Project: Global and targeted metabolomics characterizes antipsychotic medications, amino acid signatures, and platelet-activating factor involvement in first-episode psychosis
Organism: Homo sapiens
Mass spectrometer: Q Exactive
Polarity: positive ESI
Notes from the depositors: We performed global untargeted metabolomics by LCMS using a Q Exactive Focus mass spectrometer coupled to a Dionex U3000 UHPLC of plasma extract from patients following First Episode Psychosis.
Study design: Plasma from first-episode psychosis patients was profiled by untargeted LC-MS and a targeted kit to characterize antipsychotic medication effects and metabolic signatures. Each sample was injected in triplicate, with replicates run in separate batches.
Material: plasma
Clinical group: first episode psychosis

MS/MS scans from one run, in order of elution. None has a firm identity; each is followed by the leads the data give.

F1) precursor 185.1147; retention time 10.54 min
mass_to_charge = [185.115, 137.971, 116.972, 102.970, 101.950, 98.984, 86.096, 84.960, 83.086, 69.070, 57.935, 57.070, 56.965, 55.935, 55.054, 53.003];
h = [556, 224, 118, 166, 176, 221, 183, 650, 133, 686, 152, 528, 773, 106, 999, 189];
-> By mass alone: 57.070 C4H9+. No confident formula. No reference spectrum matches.

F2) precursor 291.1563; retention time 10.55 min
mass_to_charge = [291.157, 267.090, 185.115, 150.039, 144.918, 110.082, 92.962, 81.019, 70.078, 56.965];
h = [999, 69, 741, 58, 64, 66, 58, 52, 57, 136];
ann = ["C15H24NaO4+ (precursor)", "", "C8H18NaO3+", "", "", "", "", "CH5O4+", "", ""]
-> Best ion formula, uncertain: C15H24NaO4+. (p = 0.66)

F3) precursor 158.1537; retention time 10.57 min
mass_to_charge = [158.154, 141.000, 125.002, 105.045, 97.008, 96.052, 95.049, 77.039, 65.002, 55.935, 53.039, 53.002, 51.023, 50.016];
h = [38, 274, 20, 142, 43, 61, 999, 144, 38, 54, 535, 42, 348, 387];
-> Best ion formula, uncertain: C9H20NO+. The call may need more than this one scan. Much of the strong signal is not assigned to this ion.
